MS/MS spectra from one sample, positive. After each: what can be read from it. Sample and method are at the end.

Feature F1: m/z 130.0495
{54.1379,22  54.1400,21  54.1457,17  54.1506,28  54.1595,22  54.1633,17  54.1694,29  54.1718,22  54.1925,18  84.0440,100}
Ion formula probably C5H8NO3+. A better scan would help confirm this. Some main peaks are unassigned, so the spectrum may be mixed. It comes off at 537 s.

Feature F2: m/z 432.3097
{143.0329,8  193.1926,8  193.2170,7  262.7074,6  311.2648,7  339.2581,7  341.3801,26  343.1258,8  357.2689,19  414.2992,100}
Ion formula probably C26H42NO4+. It comes off at 545 s.
Fragment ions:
m/z 143.0329 C6H7O4+
m/z 414.2992 C26H40NO3+ (H2O lost)

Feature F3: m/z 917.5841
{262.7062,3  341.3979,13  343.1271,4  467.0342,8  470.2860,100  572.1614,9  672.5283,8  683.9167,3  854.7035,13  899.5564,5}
Likely formula C26H41NO5 ([2M+Na]+, ion C52H82N2NaO10+). Another ion of the same compound would help confirm this. It comes off at 547 s.
Fragment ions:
m/z 470.2860 C26H41NNaO5+

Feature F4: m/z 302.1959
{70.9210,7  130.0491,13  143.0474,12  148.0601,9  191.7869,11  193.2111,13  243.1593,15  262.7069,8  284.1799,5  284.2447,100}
Ion formula probably C15H28NO5+. Some main peaks are unassigned, so the spectrum may be mixed. It comes off at 554 s.

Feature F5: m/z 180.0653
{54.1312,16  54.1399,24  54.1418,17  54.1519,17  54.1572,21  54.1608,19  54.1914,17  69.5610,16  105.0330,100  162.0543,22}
Likely formula C9H9NO3 ([M+H]+, ion C9H10NO3+). Some main peaks are unassigned, so the spectrum may be mixed. It comes off at 573 s.

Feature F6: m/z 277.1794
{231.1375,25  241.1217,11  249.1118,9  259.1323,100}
Ion formula probably C17H25O3+. The call may need more than this one scan. Some main peaks are unassigned, so the spectrum may be mixed. It comes off at 578 s.

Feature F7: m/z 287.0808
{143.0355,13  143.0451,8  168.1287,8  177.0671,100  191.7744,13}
[M+H]+ of C9H20O6P2; best candidate, uncertain: CCC1(COP(C)(=O)OC)COP(C)(=O)OC1. It comes off at 625 s.
Fragment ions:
m/z 177.0671 C7H14O3P+
Structure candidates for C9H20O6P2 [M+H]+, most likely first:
CCC1(COP(C)(=O)OC)COP(C)(=O)OC1: 0.56
not listed: 0.44

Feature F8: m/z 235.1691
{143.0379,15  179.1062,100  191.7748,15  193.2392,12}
Likely formula C15H22O2 ([M+H]+, ion C15H23O2+). It comes off at 640 s.
Fragment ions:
m/z 179.1062 C11H15O2+ (C4H8 lost)

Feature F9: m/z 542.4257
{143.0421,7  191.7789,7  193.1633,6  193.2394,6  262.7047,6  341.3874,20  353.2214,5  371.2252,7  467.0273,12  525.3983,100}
Precursor loses NH3 to 525.3983. No formula scored well. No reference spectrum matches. It comes off at 669 s.

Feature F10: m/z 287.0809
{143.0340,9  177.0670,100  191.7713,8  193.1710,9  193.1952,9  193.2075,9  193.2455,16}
[M+H]+ of C9H20O6P2; best candidate, uncertain: CCC1(COP(C)(=O)OC)COP(C)(=O)OC1. A better scan would help confirm this. It comes off at 687 s.
Fragment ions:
m/z 177.0670 C7H14O3P+
Structure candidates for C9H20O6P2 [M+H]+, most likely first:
CCC1(COP(C)(=O)OC)COP(C)(=O)OC1: 0.62
not listed: 0.38

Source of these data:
Organism: Homo sapiens
MS platform: LTQ Orbitrap
Time: 48 h
Treatment: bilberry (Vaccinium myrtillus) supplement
Material: urine
Method: positive ionization, DDA, LTQ Orbitrap
Data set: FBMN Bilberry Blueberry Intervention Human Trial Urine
Tags: Metabolomics, Clinical trial, Human Urine, High Resolution LC-MS
MassIVE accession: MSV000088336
